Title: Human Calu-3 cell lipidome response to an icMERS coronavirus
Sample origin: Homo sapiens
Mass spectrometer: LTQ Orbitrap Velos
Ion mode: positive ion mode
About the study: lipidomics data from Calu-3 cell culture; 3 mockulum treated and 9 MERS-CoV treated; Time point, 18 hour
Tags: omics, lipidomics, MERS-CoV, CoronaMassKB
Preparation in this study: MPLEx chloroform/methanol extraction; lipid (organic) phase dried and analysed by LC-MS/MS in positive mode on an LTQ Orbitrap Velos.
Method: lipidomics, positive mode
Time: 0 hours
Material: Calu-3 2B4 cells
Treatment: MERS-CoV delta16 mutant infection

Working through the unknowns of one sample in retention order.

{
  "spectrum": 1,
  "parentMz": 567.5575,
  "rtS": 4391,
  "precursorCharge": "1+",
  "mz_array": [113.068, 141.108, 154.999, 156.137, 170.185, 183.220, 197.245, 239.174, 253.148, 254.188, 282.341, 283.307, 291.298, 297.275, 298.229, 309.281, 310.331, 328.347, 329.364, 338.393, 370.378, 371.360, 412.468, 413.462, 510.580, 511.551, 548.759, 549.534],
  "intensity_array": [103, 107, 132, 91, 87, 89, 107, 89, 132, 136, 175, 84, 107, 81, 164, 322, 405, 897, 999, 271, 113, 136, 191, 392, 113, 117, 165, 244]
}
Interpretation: Tentative composition C39H71N2+. This scan alone may not settle the call.

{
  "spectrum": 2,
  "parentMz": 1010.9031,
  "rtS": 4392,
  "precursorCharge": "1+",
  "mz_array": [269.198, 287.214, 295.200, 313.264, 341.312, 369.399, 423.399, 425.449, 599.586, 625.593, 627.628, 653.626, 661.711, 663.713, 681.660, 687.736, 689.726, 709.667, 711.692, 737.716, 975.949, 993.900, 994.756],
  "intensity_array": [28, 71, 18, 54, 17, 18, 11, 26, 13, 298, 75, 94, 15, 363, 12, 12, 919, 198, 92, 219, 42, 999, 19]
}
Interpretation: Tentative composition C65H120NO6+. This scan alone may not settle the call.

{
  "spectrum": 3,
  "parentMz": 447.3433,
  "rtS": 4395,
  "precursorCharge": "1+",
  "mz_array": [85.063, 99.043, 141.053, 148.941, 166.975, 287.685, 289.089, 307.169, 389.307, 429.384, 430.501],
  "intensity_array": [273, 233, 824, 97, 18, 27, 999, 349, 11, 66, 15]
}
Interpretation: Tentative composition C28H47O4+. This scan alone may not settle the call. Some main peaks are unassigned, so the spectrum may be mixed.

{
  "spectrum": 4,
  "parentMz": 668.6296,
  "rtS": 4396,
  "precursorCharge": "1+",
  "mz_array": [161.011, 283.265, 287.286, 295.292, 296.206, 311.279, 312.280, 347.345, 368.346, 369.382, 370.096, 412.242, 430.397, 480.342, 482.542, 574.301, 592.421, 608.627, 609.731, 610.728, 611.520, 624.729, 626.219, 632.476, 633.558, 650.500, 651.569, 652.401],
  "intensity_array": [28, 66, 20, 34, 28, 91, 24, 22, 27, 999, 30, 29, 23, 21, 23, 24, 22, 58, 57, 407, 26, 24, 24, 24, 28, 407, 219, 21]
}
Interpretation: Composition C45H82NO2+; not identified further. This scan alone may not settle the call.

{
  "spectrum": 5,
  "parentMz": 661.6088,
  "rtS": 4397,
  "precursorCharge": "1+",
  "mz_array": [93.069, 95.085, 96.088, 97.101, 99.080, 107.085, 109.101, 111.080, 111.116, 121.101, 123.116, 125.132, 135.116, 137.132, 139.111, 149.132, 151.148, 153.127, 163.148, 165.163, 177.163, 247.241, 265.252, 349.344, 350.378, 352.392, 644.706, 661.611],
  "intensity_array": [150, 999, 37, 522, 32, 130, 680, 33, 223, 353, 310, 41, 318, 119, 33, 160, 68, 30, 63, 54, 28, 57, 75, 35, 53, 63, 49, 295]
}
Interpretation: Tentative composition C43H81O4+. Estimated probability 0.56.
Peaks:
  93.069 = C7H9+
  95.085 = C7H11+
  97.101 = C7H13+
  107.085 = C8H11+
  109.101 = C8H13+
  111.116 = C8H15+
  121.101 = C9H13+
  123.116 = C9H15+
  125.132 = C9H17+
  135.116 = C10H15+
  137.132 = C10H17+
  149.132 = C11H17+
  151.148 = C11H19+
  163.148 = C12H19+
  165.163 = C12H21+
  247.241 = C18H31+
  265.252 = C18H33O+
  661.611 = precursor

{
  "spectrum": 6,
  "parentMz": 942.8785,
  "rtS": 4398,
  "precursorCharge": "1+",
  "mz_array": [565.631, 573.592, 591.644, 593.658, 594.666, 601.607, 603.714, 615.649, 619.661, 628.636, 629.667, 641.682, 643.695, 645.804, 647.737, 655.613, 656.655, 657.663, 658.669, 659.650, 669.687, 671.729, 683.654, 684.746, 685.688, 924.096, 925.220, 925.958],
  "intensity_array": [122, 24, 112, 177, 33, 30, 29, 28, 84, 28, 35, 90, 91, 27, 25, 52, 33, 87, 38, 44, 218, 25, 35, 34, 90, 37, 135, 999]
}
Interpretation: Tentative composition C61H116NO5+.

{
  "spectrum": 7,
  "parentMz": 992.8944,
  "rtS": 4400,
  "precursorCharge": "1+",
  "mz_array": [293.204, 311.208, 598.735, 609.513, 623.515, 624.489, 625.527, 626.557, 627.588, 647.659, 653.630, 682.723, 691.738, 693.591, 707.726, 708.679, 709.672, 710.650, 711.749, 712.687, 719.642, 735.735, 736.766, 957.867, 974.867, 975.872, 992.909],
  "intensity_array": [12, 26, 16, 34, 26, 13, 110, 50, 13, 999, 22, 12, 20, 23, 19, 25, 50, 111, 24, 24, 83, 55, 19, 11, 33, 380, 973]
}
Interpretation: Tentative composition C65H118NO5+.

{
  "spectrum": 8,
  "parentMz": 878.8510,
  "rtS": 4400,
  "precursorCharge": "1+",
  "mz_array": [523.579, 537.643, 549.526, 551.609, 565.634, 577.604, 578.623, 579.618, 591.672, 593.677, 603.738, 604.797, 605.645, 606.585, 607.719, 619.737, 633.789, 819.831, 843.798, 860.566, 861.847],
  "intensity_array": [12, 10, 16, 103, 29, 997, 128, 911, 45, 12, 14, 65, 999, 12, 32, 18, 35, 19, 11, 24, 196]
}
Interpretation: Tentative composition C56H112NO5+. This scan alone may not settle the call.

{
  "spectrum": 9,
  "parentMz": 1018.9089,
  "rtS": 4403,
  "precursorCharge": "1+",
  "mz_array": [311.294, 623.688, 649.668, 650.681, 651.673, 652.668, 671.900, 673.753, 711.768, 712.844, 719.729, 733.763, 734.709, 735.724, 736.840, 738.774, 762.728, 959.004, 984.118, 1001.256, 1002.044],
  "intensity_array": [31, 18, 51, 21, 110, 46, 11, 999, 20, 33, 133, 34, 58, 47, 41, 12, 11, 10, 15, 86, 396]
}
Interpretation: Tentative composition C67H120NO5+. This scan alone may not settle the call.

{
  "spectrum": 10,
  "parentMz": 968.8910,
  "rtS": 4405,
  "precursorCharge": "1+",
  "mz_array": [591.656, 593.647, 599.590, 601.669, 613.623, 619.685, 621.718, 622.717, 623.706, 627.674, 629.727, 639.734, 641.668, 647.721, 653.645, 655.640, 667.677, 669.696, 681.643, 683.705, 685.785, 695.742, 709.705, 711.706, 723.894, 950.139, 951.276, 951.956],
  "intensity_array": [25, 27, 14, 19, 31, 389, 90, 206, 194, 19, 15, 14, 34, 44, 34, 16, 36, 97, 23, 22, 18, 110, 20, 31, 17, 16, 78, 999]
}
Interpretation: Tentative composition C63H118NO5+. This scan alone may not settle the call.

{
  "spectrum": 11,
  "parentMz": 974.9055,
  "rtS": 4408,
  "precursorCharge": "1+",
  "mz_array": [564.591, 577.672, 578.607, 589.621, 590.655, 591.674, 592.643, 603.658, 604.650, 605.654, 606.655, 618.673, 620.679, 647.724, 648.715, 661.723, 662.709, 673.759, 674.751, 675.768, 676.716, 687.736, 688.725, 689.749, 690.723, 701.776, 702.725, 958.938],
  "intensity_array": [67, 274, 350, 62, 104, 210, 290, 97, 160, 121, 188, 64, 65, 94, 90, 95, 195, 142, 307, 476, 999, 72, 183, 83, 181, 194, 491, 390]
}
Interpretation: Tentative composition C62H120NO6+.

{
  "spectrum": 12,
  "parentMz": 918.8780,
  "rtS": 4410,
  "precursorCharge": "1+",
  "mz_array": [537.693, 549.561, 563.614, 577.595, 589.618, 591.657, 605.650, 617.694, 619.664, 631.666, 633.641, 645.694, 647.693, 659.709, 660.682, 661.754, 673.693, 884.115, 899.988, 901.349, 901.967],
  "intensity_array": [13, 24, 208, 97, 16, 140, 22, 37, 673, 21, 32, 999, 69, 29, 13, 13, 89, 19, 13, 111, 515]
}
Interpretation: Tentative composition C59H116NO5+. This scan alone may not settle the call.

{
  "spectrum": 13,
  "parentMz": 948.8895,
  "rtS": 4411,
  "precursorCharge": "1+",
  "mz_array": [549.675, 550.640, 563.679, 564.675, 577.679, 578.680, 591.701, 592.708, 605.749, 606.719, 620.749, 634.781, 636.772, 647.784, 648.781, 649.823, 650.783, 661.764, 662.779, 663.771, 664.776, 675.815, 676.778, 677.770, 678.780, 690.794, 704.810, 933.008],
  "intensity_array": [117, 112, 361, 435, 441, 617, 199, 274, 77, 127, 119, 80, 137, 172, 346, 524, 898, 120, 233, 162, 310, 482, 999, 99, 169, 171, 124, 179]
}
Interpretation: Tentative composition C60H118NO6+.

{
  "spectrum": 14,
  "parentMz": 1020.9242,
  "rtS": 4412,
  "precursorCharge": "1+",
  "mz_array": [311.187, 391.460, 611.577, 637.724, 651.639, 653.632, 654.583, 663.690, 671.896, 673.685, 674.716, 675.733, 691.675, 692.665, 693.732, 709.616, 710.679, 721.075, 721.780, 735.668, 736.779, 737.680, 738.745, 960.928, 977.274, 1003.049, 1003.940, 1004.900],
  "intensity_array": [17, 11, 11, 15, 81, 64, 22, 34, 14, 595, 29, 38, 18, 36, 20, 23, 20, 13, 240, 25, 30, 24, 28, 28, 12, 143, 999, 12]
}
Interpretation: Tentative composition C67H122NO5+. This scan alone may not settle the call.

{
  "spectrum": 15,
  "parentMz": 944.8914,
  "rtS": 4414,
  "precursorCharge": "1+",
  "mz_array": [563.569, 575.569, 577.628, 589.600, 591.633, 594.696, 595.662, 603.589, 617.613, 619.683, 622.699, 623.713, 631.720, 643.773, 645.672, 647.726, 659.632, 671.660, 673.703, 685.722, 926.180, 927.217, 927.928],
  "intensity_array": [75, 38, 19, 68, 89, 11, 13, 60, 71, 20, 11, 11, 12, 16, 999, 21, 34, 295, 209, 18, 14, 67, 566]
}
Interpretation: Tentative composition C61H118NO5+. This scan alone may not settle the call.

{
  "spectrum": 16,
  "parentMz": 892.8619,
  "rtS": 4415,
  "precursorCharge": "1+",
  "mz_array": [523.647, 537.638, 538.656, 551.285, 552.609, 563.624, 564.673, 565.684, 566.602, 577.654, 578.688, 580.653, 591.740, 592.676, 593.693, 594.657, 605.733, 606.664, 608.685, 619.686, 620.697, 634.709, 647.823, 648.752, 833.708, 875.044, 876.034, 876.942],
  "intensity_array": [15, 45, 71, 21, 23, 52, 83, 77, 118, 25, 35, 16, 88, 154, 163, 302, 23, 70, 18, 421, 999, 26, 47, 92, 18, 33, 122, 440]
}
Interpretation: Tentative composition C57H114NO5+. This scan alone may not settle the call.

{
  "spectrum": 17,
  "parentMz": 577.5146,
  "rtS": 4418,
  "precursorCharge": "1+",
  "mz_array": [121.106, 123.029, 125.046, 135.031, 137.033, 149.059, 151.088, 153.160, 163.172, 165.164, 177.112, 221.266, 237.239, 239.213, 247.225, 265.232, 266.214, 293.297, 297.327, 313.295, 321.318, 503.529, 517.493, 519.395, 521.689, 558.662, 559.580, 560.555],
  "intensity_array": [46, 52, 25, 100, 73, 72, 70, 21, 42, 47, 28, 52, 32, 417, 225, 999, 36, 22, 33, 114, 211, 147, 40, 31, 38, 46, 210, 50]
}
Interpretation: Composition C37H69O4+; not identified further. This scan alone may not settle the call.

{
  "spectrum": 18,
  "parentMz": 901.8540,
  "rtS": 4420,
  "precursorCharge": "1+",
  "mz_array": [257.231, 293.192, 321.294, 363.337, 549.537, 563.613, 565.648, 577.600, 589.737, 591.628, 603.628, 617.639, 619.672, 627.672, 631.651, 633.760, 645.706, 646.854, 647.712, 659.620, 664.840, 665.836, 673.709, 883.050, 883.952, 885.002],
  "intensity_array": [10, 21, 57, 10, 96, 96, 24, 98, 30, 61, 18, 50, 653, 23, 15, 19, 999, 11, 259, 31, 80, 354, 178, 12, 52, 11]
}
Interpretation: Tentative composition C59H113O5+. This scan alone may not settle the call.

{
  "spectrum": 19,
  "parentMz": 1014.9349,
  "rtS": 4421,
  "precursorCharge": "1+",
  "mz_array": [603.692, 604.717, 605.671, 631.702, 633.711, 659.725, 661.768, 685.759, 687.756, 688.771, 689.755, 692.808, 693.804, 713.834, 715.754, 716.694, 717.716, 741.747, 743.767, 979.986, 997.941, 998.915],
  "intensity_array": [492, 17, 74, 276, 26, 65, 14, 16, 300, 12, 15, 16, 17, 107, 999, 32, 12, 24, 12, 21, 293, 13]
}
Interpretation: Tentative composition C65H124NO6+. Estimated probability 0.79.
Peaks:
  997.941 = C65H123NO5+•
